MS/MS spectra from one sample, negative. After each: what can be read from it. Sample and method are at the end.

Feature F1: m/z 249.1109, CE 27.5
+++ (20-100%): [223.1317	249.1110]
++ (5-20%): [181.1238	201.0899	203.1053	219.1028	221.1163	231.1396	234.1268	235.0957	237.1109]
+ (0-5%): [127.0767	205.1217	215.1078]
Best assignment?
Mass differences fit CO to 221.1163, CH2O2 to 203.1053.

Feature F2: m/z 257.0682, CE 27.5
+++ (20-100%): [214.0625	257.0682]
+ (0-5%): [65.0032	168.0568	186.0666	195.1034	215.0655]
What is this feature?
Likely formula C12H10N4O3 ([M-H]-, ion C12H9N4O3-). Estimated probability 0.89.

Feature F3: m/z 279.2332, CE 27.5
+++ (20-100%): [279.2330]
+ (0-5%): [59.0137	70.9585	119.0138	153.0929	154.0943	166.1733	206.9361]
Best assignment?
Tentative composition C18H31O2-.

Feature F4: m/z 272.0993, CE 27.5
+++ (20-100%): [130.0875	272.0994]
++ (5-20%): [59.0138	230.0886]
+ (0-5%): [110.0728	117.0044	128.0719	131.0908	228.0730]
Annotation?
Candidate ion formulas, none certain: C8H18NO9- 0.48. By mass alone: 59.0138 C2H3O2-.

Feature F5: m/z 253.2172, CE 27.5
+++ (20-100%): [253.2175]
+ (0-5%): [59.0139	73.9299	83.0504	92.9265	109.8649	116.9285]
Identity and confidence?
The ion is C16H29O2-.

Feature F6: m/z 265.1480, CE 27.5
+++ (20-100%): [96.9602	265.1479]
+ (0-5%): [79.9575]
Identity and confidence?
Likely Dodecyl sulfate, CCCCCCCCCCCCOS(=O)(=O)O or a close isomer (C12H26O4S, [M-H]-). Estimated probability 0.79.
Ranked candidates for C12H26O4S [M-H]-: Dodecyl sulfate, CCCCCCCCCCCCOS(=O)(=O)O, p=79%; not listed, p=21%

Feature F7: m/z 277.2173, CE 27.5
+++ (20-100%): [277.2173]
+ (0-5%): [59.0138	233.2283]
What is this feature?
The ion is C18H29O2-. Class: Fatty Acyls. Estimated probability 1.00.

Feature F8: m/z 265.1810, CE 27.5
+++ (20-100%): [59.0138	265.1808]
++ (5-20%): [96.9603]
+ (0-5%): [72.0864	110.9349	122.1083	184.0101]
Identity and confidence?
Likely formula C16H26O3 ([M-H]-, ion C16H25O3-). Estimated probability 0.79.

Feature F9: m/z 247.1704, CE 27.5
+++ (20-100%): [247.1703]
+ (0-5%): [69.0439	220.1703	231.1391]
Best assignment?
Likely formula C16H24O2 ([M-H]-, ion C16H23O2-).

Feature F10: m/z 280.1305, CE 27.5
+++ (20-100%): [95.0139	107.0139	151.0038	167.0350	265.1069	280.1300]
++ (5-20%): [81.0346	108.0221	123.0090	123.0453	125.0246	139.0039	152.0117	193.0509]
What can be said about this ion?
Likely COc1cc(C(=O)OCCCCN=C(N)N)ccc1O (C13H19N3O4, [M-H]-). Estimated probability 0.71.
Ranked candidates for C13H19N3O4 [M-H]-: COc1cc(C(=O)OCCCCN=C(N)N)ccc1O, p=71%; not listed, p=29%

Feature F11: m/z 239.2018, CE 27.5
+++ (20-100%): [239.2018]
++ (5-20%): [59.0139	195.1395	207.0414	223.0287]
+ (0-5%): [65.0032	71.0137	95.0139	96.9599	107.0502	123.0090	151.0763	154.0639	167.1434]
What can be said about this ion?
Tentative composition C15H27O2-. This spectrum alone may not be enough to confirm it.

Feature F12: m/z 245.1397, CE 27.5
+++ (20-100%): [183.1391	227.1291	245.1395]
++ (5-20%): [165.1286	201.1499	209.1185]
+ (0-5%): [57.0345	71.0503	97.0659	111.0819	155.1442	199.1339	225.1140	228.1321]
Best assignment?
[M-H]- of C12H22O5; a weak lead is 5-hydroxydodecanedioic acid, O=C(O)CCCCCCC(O)CCCC(=O)O or something close to it. Estimated probability 0.51.
Ranked candidates for C12H22O5 [M-H]-: 5-hydroxydodecanedioic acid, O=C(O)CCCCCCC(O)CCCC(=O)O, p=20%; 6-hydroxydodecanedioic acid, O=C(O)CCCCCC(O)CCCCC(=O)O, p=16%; 4-hydroxydodecanedioic acid, O=C(O)CCCCCCCC(O)CCC(=O)O (in silico), p=6%; not listed, p=58%

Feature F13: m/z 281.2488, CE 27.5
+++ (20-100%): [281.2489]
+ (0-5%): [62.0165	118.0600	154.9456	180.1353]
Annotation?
The ion is C18H33O2-.

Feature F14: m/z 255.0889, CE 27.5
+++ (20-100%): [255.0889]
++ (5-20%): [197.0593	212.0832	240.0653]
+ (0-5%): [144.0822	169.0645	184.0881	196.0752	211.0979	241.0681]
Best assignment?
Likely Lumiflavin, Cc1cc2nc3c(O)nc(=O)nc-3n(C)c2cc1C (C13H12N4O2, [M-H]-). Class: Pteridines and derivatives. Estimated probability 0.74.
Ranked candidates for C13H12N4O2 [M-H]-: Lumiflavin, Cc1cc2nc3c(O)nc(=O)nc-3n(C)c2cc1C, p=74%; 1,7,8-trimethylbenzo[g]pteridine-2,4-dione, Cc1cc2nc3c(=O)[nH]c(=O)n(C)c3nc2cc1C, p=6%; not listed, p=20%

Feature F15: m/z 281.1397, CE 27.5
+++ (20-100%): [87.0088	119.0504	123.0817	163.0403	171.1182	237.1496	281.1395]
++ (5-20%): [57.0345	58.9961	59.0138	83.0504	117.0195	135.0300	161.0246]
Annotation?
Candidate ion formulas, none certain: C15H21O5- 0.82. The first would be C15H22O5 as [M-H]-. Mass differences fit CO2 to 237.1496. By mass alone: 171.1182 C13H15-, 123.0817 C8H11O-, 117.0195 C4H5O4-, 87.0088 C3H3O3-, 83.0504 C5H7O-, 59.0138 C2H3O2-, 57.0345 C3H5O-.

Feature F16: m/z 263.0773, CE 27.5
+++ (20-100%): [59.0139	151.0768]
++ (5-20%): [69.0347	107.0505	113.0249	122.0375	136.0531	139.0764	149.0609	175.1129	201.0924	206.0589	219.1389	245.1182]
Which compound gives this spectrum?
Likely formula C10H16O8 ([M-H]-, ion C10H15O8-). Estimated probability 0.79.

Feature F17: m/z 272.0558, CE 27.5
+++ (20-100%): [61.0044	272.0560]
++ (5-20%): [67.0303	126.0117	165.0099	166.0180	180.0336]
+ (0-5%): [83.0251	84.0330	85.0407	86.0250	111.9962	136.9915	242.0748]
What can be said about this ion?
Candidate ion formulas, none certain: C9H11ClN5O3- 0.32; C8H11N5O4P- 0.13. By mass alone: 67.0303 C3H3N2-.

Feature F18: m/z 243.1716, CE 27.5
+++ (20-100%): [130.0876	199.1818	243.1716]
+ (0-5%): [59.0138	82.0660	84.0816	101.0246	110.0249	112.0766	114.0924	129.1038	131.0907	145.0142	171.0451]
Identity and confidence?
Likely formula C12H24N2O3 ([M-H]-, ion C12H23N2O3-). Class: Carboxylic acids and derivatives. Estimated probability 0.98.
Ranked candidates for C12H24N2O3 [M-H]-: Leucylleucine, CC(C)CC(N)C(=O)NC(CC(C)C)C(=O)O, p=30%; H-Leu-Ile-OH, CCC(C)C(NC(=O)C(N)CC(C)C)C(=O)O, p=13%; H-Ile-Leu-OH, CCC(C)C(N)C(=O)NC(CC(C)C)C(=O)O, p=5%; Isoleucylisoleucine, CCC(C)C(N)C(=O)NC(C(=O)O)C(C)CC, p=4%; not listed, p=48%

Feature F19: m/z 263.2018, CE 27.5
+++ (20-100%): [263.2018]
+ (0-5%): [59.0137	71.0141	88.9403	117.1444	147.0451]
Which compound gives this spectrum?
Likely formula C17H28O2 ([M-H]-, ion C17H27O2-). Estimated probability 0.82.

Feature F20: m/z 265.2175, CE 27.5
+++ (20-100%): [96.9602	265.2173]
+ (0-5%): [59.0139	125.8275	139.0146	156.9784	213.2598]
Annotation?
Tentative composition C17H29O2-.

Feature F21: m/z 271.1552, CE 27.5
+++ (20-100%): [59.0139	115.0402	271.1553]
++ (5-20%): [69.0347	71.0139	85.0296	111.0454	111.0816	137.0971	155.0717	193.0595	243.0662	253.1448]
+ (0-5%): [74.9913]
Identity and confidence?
A weak lead: FA 14:2;O3, C14H24O5, [M-H]-. Estimated probability 0.50.

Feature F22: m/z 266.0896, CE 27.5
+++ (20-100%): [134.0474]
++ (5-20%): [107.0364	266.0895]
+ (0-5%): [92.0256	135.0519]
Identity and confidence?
Likely Adenosine, Nc1ncnc2c1ncn2C1OC(CO)C(O)C1O (C10H13N5O4, [M-H]-). Estimated probability 0.78.
Ranked candidates for C10H13N5O4 [M-H]-: Adenosine, Nc1ncnc2c1ncn2C1OC(CO)C(O)C1O, p=78%; not listed, p=22%

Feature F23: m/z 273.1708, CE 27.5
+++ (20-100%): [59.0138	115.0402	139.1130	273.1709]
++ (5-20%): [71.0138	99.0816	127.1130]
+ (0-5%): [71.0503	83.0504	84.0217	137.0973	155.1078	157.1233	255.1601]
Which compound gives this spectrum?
A weak lead: FA 14:1;O3, C14H26O5, [M-H]-. Estimated probability 0.65.

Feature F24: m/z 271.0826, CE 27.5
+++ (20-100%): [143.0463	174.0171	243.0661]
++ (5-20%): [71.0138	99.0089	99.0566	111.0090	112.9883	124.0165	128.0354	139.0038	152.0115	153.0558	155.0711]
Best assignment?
Tentative composition C12H15O7-. Estimated probability 0.53.

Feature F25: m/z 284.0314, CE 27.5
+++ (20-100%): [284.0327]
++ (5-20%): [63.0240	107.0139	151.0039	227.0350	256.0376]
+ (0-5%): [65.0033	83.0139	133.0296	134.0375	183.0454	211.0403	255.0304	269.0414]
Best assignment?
Mass differences fit CO to 256.0376. By mass alone: 83.0139 C4H3O2-, 63.0240 C5H3-.

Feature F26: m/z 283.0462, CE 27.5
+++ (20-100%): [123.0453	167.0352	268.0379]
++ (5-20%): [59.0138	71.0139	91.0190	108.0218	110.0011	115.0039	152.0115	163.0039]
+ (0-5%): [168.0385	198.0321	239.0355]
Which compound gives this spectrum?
Likely formula C12H12O8 ([M-H]-, ion C12H11O8-). Estimated probability 0.93.
Ranked candidates for C12H12O8 [M-H]-: COc1cc(C(=O)OC(CC(=O)O)C(=O)O)ccc1O (in silico), p=21%; not listed, p=79%

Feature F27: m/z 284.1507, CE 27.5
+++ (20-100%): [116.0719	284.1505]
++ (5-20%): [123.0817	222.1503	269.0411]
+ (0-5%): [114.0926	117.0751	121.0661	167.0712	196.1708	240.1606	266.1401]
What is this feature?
Tentatively CC(C)C(NC(=O)CC1(CC(=O)O)CCCC1)C(=O)O (C14H23NO5, [M-H]-). Class: Carboxylic acids and derivatives. Estimated probability 0.63.
Ranked candidates for C14H23NO5 [M-H]-: CC(C)C(NC(=O)CC1(CC(=O)O)CCCC1)C(=O)O, p=63%; not listed, p=37%

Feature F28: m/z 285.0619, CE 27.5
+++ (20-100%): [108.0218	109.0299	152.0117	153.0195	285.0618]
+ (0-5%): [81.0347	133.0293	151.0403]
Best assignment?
[M-H]- of C12H14O8; a weak lead is O=C(O)c1cc(OC2OCC(O)C(O)C2O)ccc1O or something close to it. Estimated probability 0.53.
Ranked candidates for C12H14O8 [M-H]-: O=C(O)c1cc(OC2OCC(O)C(O)C2O)ccc1O, p=41%; 2,3-dihydroxybenzoic acid, O=C(O)c1cccc(OC2OCC(O)C(O)C2O)c1O, p=4%; not listed, p=55%

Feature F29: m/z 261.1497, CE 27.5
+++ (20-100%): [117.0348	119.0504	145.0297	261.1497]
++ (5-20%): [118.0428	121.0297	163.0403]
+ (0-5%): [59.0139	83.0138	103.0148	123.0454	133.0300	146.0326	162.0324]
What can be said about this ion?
[M-H]- of C16H22O3; a weak lead is heptyl 3-(4-hydroxyphenyl)prop-2-enoate, CCCCCCCOC(=O)C=Cc1ccc(O)cc1 or something close to it. Estimated probability 0.51.
Ranked candidates for C16H22O3 [M-H]-: heptyl 3-(4-hydroxyphenyl)prop-2-enoate, CCCCCCCOC(=O)C=Cc1ccc(O)cc1, p=41%; CCCCCC(C)OC(=O)C=Cc1ccc(O)cc1 (in silico), p=3%; not listed, p=56%

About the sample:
Source given for the study: Leonurus japonicus
Mass spectrometer: Q Exactive
Data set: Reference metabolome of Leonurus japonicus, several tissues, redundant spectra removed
